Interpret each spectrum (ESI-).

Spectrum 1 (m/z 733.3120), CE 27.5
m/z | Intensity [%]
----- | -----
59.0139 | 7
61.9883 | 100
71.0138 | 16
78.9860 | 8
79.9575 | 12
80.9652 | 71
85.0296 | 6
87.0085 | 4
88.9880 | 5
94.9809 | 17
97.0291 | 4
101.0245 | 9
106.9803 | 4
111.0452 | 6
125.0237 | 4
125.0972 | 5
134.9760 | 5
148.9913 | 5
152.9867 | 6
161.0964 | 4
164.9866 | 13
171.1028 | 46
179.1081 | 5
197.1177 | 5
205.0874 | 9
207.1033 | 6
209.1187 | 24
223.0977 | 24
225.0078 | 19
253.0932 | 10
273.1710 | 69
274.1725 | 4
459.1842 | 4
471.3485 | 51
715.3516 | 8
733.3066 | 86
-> Fragments with one fitting formula: 171.1028 C9H15O3-, 125.0972 C8H13O-, 111.0452 C6H7O2-, 101.0245 C4H5O3-, 85.0296 C4H5O2-, 71.0138 C3H3O2-, 59.0139 C2H3O2-. Candidate ion formulas, none certain: C39H49N4O6S2- (score 0.11, explains 97%). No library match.

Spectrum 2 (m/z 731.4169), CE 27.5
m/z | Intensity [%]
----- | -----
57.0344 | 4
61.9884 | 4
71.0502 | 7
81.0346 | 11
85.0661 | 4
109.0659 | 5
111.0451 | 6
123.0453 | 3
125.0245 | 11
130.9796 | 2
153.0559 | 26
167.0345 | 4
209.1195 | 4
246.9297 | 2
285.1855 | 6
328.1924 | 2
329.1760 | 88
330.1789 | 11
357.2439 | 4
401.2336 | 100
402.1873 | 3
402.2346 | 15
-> Fragments with one fitting formula: 153.0559 C8H9O3-, 125.0245 C6H5O3-, 111.0451 C6H7O2-, 81.0346 C5H5O-, 71.0502 C4H7O-. Formula: undetermined. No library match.

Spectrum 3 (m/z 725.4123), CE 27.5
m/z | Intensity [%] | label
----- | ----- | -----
59.0138 | 3 | 
71.0139 | 2 | 
101.0247 | 2 | 
111.0816 | 4 | C7H11O-
169.1235 | 7 | C10H17O2-
197.1184 | 100 | C11H17O3-
198.1217 | 7 | 
211.1342 | 3 | 
235.0822 | 4 | 
253.0930 | 11 | C9H17O8-
291.1968 | 9 | C18H27O3-
309.2073 | 28 | C18H29O4-
310.2110 | 4 | 
433.2081 | 4 | C20H33O10-
-> Ion formula probably C38H61O13-. Confidence 0.51.

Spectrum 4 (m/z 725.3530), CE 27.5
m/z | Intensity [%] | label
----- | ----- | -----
58.8957 | 6 | 
59.0139 | 20 | C2H3O2-
61.9883 | 100 | 
71.0140 | 15 | C3H3O2-
77.9337 | 9 | 
78.9591 | 14 | CClO2-
80.9652 | 8 | 
96.9603 | 12 | 
101.0241 | 8 | C4H5O3-
147.8876 | 7 | 
164.9843 | 7 | 
197.1190 | 9 | C11H17O3-
207.1034 | 11 | C12H15O3-
209.1187 | 91 | C12H17O3-
211.1340 | 96 | C12H19O3-
227.1291 | 13 | C12H19O4-
253.0904 | 9 | 
410.1919 | 8 | 
445.2083 | 8 | C21H33O10-
447.2253 | 15 | C21H35O10-
503.3398 | 15 | 
725.3516 | 54 | precursor
-> Ion formula probably C34H58ClO14-. Confidence 0.51.

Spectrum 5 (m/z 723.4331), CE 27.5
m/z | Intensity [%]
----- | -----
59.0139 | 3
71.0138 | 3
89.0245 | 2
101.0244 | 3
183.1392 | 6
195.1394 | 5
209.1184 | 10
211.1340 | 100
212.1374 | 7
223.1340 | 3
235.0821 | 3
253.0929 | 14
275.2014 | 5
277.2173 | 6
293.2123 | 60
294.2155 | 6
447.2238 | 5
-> Candidate ion formulas, none certain: C39H63O12- (score 0.87, explains 91%). Assuming C39H63O12-: fragment formulas: 447.2238 C21H35O10-, 293.2123 C18H29O3-, 277.2173 C18H29O2-, 275.2014 C18H27O2-, 253.0929 C9H17O8-, 211.1340 C12H19O3-, 209.1184 C12H17O3-, 195.1394 C12H19O2-, 183.1392 C11H19O2-. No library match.

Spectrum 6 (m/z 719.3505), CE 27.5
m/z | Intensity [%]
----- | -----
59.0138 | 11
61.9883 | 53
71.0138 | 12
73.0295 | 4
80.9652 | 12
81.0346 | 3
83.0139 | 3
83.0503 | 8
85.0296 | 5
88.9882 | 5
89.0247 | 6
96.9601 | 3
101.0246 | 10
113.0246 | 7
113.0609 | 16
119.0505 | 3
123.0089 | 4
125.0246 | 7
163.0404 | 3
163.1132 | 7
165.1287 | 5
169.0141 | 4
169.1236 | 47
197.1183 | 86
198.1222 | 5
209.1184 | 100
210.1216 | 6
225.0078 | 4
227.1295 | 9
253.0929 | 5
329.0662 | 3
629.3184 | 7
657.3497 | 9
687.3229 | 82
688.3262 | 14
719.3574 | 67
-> Fragments with one fitting formula: 169.1236 C10H17O2-, 165.1287 C11H17O-, 163.1132 C11H15O-, 125.0246 C6H5O3-, 113.0609 C6H9O2-, 113.0246 C5H5O3-, 101.0246 C4H5O3-, 89.0247 C3H5O3-, 83.0503 C5H7O-, 71.0138 C3H3O2-, 59.0138 C2H3O2-. Formula: undetermined. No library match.

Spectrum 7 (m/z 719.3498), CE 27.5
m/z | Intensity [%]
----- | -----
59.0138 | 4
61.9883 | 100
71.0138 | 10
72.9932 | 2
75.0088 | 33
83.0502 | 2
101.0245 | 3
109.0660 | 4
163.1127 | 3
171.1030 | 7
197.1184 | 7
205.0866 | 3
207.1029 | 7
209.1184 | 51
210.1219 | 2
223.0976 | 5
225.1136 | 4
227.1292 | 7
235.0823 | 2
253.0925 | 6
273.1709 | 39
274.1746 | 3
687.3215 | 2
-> Fragments with one fitting formula: 171.1030 C9H15O3-, 75.0088 C2H3O3-, 71.0138 C3H3O2-. Formula: undetermined. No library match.

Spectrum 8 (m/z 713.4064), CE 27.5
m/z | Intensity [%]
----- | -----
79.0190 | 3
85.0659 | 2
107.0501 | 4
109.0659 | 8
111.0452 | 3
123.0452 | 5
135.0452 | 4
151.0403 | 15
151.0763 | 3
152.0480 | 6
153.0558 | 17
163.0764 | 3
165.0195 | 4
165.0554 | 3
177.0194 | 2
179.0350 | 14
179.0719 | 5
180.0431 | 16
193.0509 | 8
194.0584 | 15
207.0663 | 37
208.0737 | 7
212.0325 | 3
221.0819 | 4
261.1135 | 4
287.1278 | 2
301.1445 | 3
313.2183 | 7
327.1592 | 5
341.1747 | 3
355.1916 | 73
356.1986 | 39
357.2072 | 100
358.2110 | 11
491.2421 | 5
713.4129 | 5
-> Fragments with one fitting formula: 153.0558 C8H9O3-, 123.0452 C7H7O2-, 109.0659 C7H9O-. Formula: undetermined. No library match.

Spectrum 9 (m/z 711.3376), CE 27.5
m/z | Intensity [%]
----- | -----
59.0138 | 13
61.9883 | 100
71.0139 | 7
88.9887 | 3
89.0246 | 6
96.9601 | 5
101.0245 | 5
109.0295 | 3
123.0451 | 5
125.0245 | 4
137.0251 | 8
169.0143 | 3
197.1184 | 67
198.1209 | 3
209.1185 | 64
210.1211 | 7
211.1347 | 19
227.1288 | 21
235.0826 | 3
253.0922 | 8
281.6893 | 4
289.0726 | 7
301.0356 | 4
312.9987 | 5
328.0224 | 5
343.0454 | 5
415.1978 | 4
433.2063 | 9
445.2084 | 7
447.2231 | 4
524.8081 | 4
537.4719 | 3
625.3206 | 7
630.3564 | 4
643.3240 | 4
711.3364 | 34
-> Fragments with one fitting formula: 123.0451 C7H7O2-, 89.0246 C3H5O3-, 71.0139 C3H3O2-, 59.0138 C2H3O2-. Formula: undetermined. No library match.

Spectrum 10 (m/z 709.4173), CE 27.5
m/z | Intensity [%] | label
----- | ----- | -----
59.0138 | 30 | C2H3O2-
61.9883 | 4 | 
487.3429 | 100 | C30H47O5-
488.3465 | 19 | 
-> [M+CH3COO]- of C36H58O10; a weak lead is Rosamultin, CC1CCC2(C(=O)OC3OC(CO)C(O)C(O)C3O)CCC3(C)C(=CCC4C5(C)CC(O)C(O)C(C)(C)C5CCC43C)C2C1(C)O or something close to it. Confidence 0.66.
Possible structures for C36H58O10 [M+CH3COO]- (probability): Pedunculoside, CC1CCC2(C(=O)OC3OC(CO)C(O)C(O)C3O)CCC3(C)C(=CCC4C5(C)CCC(O)C(C)(CO)C5CCC43C)C2C1(C)O (0.19); Arjunglucoside II, CC1(C)CCC2(C(=O)OC3OC(CO)C(O)C(O)C3O)CCC3(C)C(=CCC4C5(C)CC(O)C(O)C(C)(CO)C5CCC43C)C2C1 (0.17); Rosamultin, CC1CCC2(C(=O)OC3OC(CO)C(O)C(O)C3O)CCC3(C)C(=CCC4C5(C)CC(O)C(O)C(C)(C)C5CCC43C)C2C1(C)O (0.09); CC1(C)CCC2(C(=O)OC3OC(CO)C(O)C(O)C3O)CCC3(C)C(=CCC4C5(C)CC(O)C(O)C(C)(C)C5CCC43C)C2C1O (0.06); CC1(C)CCC2(C(=O)OC3OC(CO)C(O)C(O)C3O)CCC3(C)C(=CCC4C5(C)CCC(O)C(C)(CO)C5CCC43C)C2C1O (0.03); other (0.46)

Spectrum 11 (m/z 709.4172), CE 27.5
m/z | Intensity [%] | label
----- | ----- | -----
59.0139 | 31 | C2H3O2-
487.3431 | 100 | C30H47O5-
488.3467 | 17 | 
-> [M+CH3COO]- of C36H58O10; a weak lead is Rosamultin, CC1CCC2(C(=O)OC3OC(CO)C(O)C(O)C3O)CCC3(C)C(=CCC4C5(C)CC(O)C(O)C(C)(C)C5CCC43C)C2C1(C)O or something close to it. Confidence 0.66.
Possible structures for C36H58O10 [M+CH3COO]- (probability): Pedunculoside, CC1CCC2(C(=O)OC3OC(CO)C(O)C(O)C3O)CCC3(C)C(=CCC4C5(C)CCC(O)C(C)(CO)C5CCC43C)C2C1(C)O (0.19); Arjunglucoside II, CC1(C)CCC2(C(=O)OC3OC(CO)C(O)C(O)C3O)CCC3(C)C(=CCC4C5(C)CC(O)C(O)C(C)(CO)C5CCC43C)C2C1 (0.17); Rosamultin, CC1CCC2(C(=O)OC3OC(CO)C(O)C(O)C3O)CCC3(C)C(=CCC4C5(C)CC(O)C(O)C(C)(C)C5CCC43C)C2C1(C)O (0.09); CC1(C)CCC2(C(=O)OC3OC(CO)C(O)C(O)C3O)CCC3(C)C(=CCC4C5(C)CC(O)C(O)C(C)(C)C5CCC43C)C2C1O (0.06); CC1(C)CCC2(C(=O)OC3OC(CO)C(O)C(O)C3O)CCC3(C)C(=CCC4C5(C)CCC(O)C(C)(CO)C5CCC43C)C2C1O (0.03); other (0.46)

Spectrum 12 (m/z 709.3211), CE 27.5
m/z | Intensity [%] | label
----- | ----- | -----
59.0139 | 13 | C2H3O2-
61.9883 | 14 | 
71.0139 | 16 | C3H3O2-
81.0344 | 3 | 
89.0246 | 8 | C3H5O3-
97.0295 | 5 | C5H5O2-
101.0244 | 8 | C4H5O3-
109.0660 | 20 | C7H9O-
113.0244 | 4 | C5H5O3-
119.0349 | 3 | 
161.0459 | 3 | 
163.1131 | 13 | C11H15O-
181.1239 | 3 | 
183.1391 | 19 | C11H19O2-
193.1231 | 3 | 
199.0975 | 3 | 
207.1028 | 64 | C12H15O3-
208.1061 | 4 | 
209.1184 | 13 | C12H17O3-
211.1340 | 100 | C12H19O3-
212.1373 | 5 | 
225.1130 | 30 | C12H17O4-
227.1291 | 4 | 
235.0821 | 5 | C9H15O7-
253.0928 | 12 | C9H17O8-
293.2123 | 4 | C18H29O3-
373.2377 | 4 | 
383.2224 | 4 | 
391.2492 | 4 | 
401.2340 | 7 | 
419.2444 | 6 | C24H35O6-
461.2029 | 12 | C21H33O11-
487.3406 | 4 | 
637.3206 | 10 | 
655.3325 | 15 | 
656.3405 | 7 | 
-> Ion formula probably C33H54ClO14-. Confidence 0.56.

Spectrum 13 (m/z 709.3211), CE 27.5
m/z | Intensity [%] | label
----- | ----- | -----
59.0139 | 13 | C2H3O2-
61.9883 | 88 | 
71.0139 | 17 | C3H3O2-
73.0298 | 3 | 
78.9592 | 5 | CClO2-
83.0502 | 3 | 
89.0242 | 5 | C3H5O3-
97.0295 | 4 | C5H5O2-
101.0243 | 8 | C4H5O3-
109.0660 | 21 | C7H9O-
113.0245 | 4 | 
161.0458 | 4 | 
163.1128 | 15 | C11H15O-
181.1234 | 5 | C11H17O2-
183.1398 | 9 | C11H19O2-
185.1180 | 3 | 
199.0973 | 3 | 
207.1027 | 66 | C12H15O3-
208.1064 | 3 | 
209.1189 | 11 | C12H17O3-
211.1340 | 100 | C12H19O3-
212.1375 | 5 | 
225.1131 | 38 | C12H17O4-
227.1278 | 4 | 
235.0824 | 6 | C9H15O7-
253.0937 | 12 | C9H17O8-
391.2473 | 4 | 
401.2328 | 6 | C18H38ClO7-
419.2461 | 3 | 
443.1936 | 3 | 
461.2023 | 17 | C21H33O11-
487.3418 | 7 | 
637.3224 | 6 | 
655.3334 | 13 | C33H51O13- (H3ClO lost)
656.3397 | 5 | 
709.3309 | 4 | 
-> Ion formula probably C33H54ClO14-. Confidence 0.56.

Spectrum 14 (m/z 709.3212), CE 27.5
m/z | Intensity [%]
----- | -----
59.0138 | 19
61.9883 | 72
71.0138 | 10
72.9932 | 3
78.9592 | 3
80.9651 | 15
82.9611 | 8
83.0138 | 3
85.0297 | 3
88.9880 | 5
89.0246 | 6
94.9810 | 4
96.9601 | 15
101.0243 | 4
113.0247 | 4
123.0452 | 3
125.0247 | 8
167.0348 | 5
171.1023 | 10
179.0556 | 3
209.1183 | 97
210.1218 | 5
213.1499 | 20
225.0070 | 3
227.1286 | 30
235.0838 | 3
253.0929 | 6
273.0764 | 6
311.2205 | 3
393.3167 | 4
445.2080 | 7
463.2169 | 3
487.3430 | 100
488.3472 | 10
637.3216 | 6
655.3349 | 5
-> Fragments with one fitting formula: 125.0247 C6H5O3-, 89.0246 C3H5O3-, 71.0138 C3H3O2-, 59.0138 C2H3O2-. Formula: undetermined. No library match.

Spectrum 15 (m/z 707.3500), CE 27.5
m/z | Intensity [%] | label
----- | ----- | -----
59.0138 | 12 | C2H3O2-
61.9883 | 100 | 
71.0139 | 60 | C3H3O2-
72.9932 | 8 | C2HO3-
73.0295 | 3 | 
83.0502 | 5 | C5H7O-
85.0295 | 3 | 
87.0088 | 4 | 
89.0244 | 7 | C3H5O3-
96.9600 | 5 | 
101.0246 | 6 | C4H5O3-
109.0659 | 5 | C7H9O-
123.0452 | 3 | 
125.0245 | 4 | 
125.0972 | 3 | 
163.1130 | 8 | C11H15O-
169.0141 | 6 | C7H5O5-
171.1028 | 55 | C9H15O3-
172.1060 | 5 | 
176.0353 | 3 | 
181.1231 | 4 | 
185.1174 | 3 | 
199.0974 | 6 | C10H15O4-
201.1133 | 34 | C10H17O4-
207.1029 | 12 | C12H15O3-
209.1184 | 85 | C12H17O3-
210.1221 | 7 | 
225.1131 | 19 | C12H17O4-
227.1284 | 9 | C12H19O4-
235.0820 | 5 | C9H15O7-
253.0933 | 10 | C9H17O8-
461.2032 | 3 | 
483.0776 | 3 | 
645.1780 | 3 | 
689.3375 | 4 | 
707.3539 | 12 | precursor
-> The ion is C33H55O16-. Confidence 0.93.

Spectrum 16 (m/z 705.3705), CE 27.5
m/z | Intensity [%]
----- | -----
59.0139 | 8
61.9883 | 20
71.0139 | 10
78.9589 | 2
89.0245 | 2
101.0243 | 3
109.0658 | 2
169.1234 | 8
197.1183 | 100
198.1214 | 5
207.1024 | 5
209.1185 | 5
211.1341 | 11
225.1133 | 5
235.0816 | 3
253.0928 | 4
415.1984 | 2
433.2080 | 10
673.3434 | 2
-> Fragments with one fitting formula: 169.1234 C10H17O2-, 71.0139 C3H3O2-, 59.0139 C2H3O2-. Formula: undetermined. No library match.

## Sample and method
Organism listed for the study: Syzygium hancei
Mass spectrometer: Q Exactive
Data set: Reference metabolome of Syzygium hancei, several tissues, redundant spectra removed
